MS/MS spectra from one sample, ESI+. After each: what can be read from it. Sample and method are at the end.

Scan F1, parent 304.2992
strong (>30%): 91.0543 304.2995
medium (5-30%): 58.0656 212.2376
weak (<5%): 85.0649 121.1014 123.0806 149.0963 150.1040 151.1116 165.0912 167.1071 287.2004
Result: [M]+ of C21H38N; a weak lead is Benzododecinium, CCCCCCCCCCCC[N+](C)(C)Cc1ccccc1 or something close to it. Class: Benzene and substituted derivatives. (p = 0.67). RT = 4.3 min.
Chance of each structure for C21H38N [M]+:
- Benzododecinium, CCCCCCCCCCCC[N+](C)(C)Cc1ccccc1 0.67
- not listed 0.33

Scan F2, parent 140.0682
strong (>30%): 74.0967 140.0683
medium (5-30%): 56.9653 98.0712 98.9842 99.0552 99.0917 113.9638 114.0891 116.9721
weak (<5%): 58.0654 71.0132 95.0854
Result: Low-mass fragments fit 99.0552 C4H7N2O+, 98.0712 C4H8N3+, 58.0654 C3H8N+. No confident formula. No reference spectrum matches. RT = 4.4 min

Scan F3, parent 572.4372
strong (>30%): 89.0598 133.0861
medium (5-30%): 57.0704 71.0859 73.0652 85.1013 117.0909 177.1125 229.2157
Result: [M+NH4]+ of C28H58O10; a weak lead is CCCCCCCCCCOCCOCCOCCOCCOCCOCCOCCOCCOCCO or something close to it. Class: Organooxygen compounds. (p = 0.54). RT = 4.4 min.
Chance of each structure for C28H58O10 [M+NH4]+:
- CCCCCCCCCCOCCOCCOCCOCCOCCOCCOCCOCCOCCO 0.54
- CC(C)CCCCCCCOCCOCCOCCOCCOCCOCCOCCOCCOCCO 0.04
- not listed 0.42

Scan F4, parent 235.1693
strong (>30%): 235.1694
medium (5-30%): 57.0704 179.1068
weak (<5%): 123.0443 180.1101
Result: Losses from the precursor: C4H8 to 179.1068. Likely 3,5-Ditert-butyl-4-hydroxybenzaldehyde, CC(C)(C)c1cc(C=O)cc(C(C)(C)C)c1O (C15H22O2, [M+H]+). (p = 0.88). RT = 4.4 min.
Chance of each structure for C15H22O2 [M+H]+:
- 3,5-Ditert-butyl-4-hydroxybenzaldehyde, CC(C)(C)c1cc(C=O)cc(C(C)(C)C)c1O 0.88
- 3,5-Di-tert-butylsalicylaldehyde, CC(C)(C)c1cc(C=O)c(O)c(C(C)(C)C)c1 0.06
- not listed 0.06

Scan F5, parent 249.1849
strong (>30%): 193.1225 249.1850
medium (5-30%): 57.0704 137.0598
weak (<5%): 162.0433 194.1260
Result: Losses from the precursor: C4H8 to 193.1225. Likely 3',5'-Bis(tert-butyl)-4'-hydroxyacetophenone, CC(=O)c1cc(C(C)(C)C)c(O)c(C(C)(C)C)c1 (C16H24O2, [M+H]+). (p = 0.76). RT = 4.4 min.
Chance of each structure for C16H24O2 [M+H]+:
- 3',5'-Bis(tert-butyl)-4'-hydroxyacetophenone, CC(=O)c1cc(C(C)(C)C)c(O)c(C(C)(C)C)c1 0.76
- 1-(3,5-ditert-butyl-2-hydroxyphenyl)ethanone, CC(=O)c1cc(C(C)(C)C)cc(C(C)(C)C)c1O 0.03
- 7-tert-butyl-2,2,8-trimethyl-3,4-dihydrochromen-6-ol, Cc1c2c(cc(O)c1C(C)(C)C)CCC(C)(C)O2 0.03
- not listed 0.18

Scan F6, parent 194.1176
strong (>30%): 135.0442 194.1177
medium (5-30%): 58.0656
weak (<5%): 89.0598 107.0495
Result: Losses from the precursor: C3H9N to 135.0442. Ion C11H16NO2+, likely [M]+ of C11H16NO2; structure open. (p = 0.88). RT = 4.5 min.
Chance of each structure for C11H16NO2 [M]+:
- (4-carboxyphenyl)methyl-trimethylazanium, C[N+](C)(C)Cc1ccc(C(=O)O)cc1 0.57
- (3-carboxyphenyl)methyl-trimethylazanium, C[N+](C)(C)Cc1cccc(C(=O)O)c1 0.06
- not listed 0.37

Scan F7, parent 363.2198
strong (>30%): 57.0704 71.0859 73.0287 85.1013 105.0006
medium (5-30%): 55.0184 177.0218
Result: Best ion formula, uncertain: C18H35O5S+. (p = 0.80). RT = 4.5 min.
Chance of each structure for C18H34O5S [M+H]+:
- CCCCCCCCCCCCOC(=O)CCS(=O)CCC(=O)O (in silico) 0.17
- not listed 0.83

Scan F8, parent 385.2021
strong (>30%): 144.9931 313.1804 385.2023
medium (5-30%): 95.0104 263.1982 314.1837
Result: Best ion formula, uncertain: C18H34NaO5S+. (p = 0.71). RT = 4.5 min.
Chance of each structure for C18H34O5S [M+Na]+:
- CCCCCCCCCCCCOC(=O)CCS(=O)CCC(=O)O (in silico) 0.13
- not listed 0.87

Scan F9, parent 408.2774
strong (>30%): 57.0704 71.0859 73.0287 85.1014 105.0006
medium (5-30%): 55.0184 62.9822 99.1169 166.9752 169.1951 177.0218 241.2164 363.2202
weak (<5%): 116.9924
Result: Losses from the precursor: C2H7N to 363.2202. Best ion formula, uncertain: C20H42NO5S+. (p = 0.72). RT = 4.5 min

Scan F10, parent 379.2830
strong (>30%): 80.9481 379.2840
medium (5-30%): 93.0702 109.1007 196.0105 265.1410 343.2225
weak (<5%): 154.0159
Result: Best ion formula, uncertain: C23H39O4+. This scan alone may not settle the call. RT = 4.6 min

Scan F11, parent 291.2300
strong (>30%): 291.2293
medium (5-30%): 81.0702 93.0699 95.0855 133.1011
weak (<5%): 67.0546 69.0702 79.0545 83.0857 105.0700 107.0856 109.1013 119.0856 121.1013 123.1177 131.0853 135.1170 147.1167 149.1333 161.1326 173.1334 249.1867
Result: Low-mass fragments fit 133.1011 C10H13+, 107.0856 C8H11+, 95.0855 C7H11+, 93.0699 C7H9+, 81.0702 C6H9+. No confident formula. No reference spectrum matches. RT = 4.6 min

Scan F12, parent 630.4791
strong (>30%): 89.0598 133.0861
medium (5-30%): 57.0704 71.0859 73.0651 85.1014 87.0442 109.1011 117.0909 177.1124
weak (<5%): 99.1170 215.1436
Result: [M+NH4]+ of C31H64O11; a weak lead is CCCCCCCCCCCOCCOCCOCCOCCOCCOCCOCCOCCOCCOCCO or something close to it. Class: Organooxygen compounds. (p = 0.61). RT = 4.6 min.
Chance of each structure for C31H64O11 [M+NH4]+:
- CCCCCCCCCCCOCCOCCOCCOCCOCCOCCOCCOCCOCCOCCO 0.61
- not listed 0.39

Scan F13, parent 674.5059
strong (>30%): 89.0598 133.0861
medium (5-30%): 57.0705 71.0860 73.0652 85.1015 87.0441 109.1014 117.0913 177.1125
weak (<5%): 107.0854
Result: [M+NH4]+ of C33H68O12; a weak lead is CCCCCCCCCCCOCCOCCOCCOCCOCCOCCOCCOCCOCCOCCOCCO or something close to it. Class: Organooxygen compounds. (p = 0.65). RT = 4.6 min.
Chance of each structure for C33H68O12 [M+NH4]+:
- CCCCCCCCCCCOCCOCCOCCOCCOCCOCCOCCOCCOCCOCCOCCO 0.65
- not listed 0.35

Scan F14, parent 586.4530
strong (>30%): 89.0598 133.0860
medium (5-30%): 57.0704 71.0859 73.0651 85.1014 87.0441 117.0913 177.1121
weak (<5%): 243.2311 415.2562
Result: [M+NH4]+ of C29H60O10; a weak lead is CCCCCCCCCCCOCCOCCOCCOCCOCCOCCOCCOCCOCCO or something close to it. Class: Organooxygen compounds. (p = 0.62). RT = 4.6 min.
Chance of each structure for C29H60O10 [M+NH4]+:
- CCCCCCCCCCCOCCOCCOCCOCCOCCOCCOCCOCCOCCO 0.62
- not listed 0.38

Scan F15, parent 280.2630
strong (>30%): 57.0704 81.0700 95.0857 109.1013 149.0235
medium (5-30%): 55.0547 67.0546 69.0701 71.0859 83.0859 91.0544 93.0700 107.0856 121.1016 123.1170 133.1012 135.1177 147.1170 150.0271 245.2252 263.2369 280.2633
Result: Losses from the precursor: NH3 to 263.2369, H2O + NH3 to 245.2252. The ion is C18H34NO+. (p = 0.96). RT = 4.6 min

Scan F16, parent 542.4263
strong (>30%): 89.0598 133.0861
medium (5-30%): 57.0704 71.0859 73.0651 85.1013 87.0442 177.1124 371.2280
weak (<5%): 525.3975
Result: [M+NH4]+ of C27H56O9; a weak lead is CCCCCCCCCCCOCCOCCOCCOCCOCCOCCOCCOCCO or something close to it. Class: Organooxygen compounds. (p = 0.61). RT = 4.6 min.
Chance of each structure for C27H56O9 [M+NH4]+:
- CCCCCCCCCCCOCCOCCOCCOCCOCCOCCOCCOCCO 0.61
- not listed 0.39

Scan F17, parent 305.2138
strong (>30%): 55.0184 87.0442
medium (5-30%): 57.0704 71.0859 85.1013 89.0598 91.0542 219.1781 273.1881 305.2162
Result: Losses from the precursor: CH4O to 273.1881. Low-mass fragments fit 87.0442 C4H7O2+, 85.1013 C6H13+, 71.0859 C5H11+, 57.0704 C4H9+, 55.0184 C3H3O+. Formula candidates: C16H33O3S+ (87% of fragment height). If right, neutral C16H32O3S, [M+H]+. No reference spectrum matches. RT = 4.6 min

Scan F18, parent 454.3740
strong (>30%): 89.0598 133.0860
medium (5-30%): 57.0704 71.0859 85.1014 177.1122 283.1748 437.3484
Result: Losses from the precursor: NH3 to 437.3484. [M+NH4]+ of C23H48O7; a weak lead is CCCCCCCCCCCOCCOCCOCCOCCOCCOCCO or something close to it. Class: Organooxygen compounds. (p = 0.67). RT = 4.7 min.
Chance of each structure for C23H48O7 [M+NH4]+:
- CCCCCCCCCCCOCCOCCOCCOCCOCCOCCO 0.67
- not listed 0.33

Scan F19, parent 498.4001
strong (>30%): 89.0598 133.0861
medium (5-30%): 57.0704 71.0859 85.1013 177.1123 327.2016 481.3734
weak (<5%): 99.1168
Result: [M+NH4]+ of C25H52O8; a weak lead is CCCCCCCCCCCOCCOCCOCCOCCOCCOCCOCCO or something close to it. Class: Organooxygen compounds. (p = 0.54). RT = 4.7 min.
Chance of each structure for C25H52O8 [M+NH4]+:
- CCCCCCCCCCCOCCOCCOCCOCCOCCOCCOCCO 0.54
- not listed 0.46

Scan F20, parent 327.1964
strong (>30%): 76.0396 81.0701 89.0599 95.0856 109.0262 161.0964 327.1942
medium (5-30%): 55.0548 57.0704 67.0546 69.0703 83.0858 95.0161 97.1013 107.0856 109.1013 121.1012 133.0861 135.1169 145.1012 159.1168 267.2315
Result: Best ion formula, uncertain: C21H27O3+. This scan alone may not settle the call. (p = 0.76). RT = 4.7 min.
Chance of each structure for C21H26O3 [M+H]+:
- Acitretin, COc1cc(C)c(C=CC(C)=CC=CC(C)=CC(=O)O)c(C)c1C 0.30
- C=C1CC23CC1C(=O)CC2C12C=C(C)C(C)C(C)(C(=O)O1)C2C3C 0.12
- CC1=CC2=CC(C)CC23OC(=C(C)C3=O)CC(C)(C)C2C=C1OC2 0.04
- Chuukenone, CC1CCC2=C(CCCC2(C)C)C2=C1COC1(O)C=CC(=O)C=C21 0.03
- CC1CCC2(O)C=CC(=O)C=C2C2=C1COC1=C2CCCC1(C)C 0.03
- not listed 0.48

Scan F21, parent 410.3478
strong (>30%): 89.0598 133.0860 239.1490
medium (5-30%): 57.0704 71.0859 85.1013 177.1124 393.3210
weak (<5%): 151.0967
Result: Losses from the precursor: NH3 to 393.3210. [M+NH4]+ of C21H44O6; a weak lead is 2-[2-[2-[2-(2-undecoxyethoxy)ethoxy]ethoxy]ethoxy]ethanol, CCCCCCCCCCCOCCOCCOCCOCCOCCO or something close to it. Class: Organooxygen compounds. (p = 0.58). RT = 4.7 min.
Chance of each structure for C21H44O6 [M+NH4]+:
- 2-[2-[2-[2-(2-undecoxyethoxy)ethoxy]ethoxy]ethoxy]ethanol, CCCCCCCCCCCOCCOCCOCCOCCOCCO 0.58
- CC(C)CCCCCCCCOCCOCCOCCOCCOCCO 0.06
- CCCCCCCC(C)CCOCCOCCOCCOCCOCCO 0.05
- CCC(C)CCCCCCCOCCOCCOCCOCCOCCO 0.05
- not listed 0.26

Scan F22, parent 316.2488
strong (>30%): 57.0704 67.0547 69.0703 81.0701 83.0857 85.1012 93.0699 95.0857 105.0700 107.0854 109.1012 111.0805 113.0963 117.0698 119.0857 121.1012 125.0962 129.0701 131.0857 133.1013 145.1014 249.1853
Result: The ion is C17H34NO4+. This scan alone may not settle the call. (p = 0.96). RT = 4.7 min

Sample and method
Source given for the study: environmental samples
Mass spectrometer: Q Exactive
Preparation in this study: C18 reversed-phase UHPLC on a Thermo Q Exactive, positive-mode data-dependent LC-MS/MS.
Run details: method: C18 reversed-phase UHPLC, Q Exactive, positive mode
Study: EMP 500 Metabolomics
Repository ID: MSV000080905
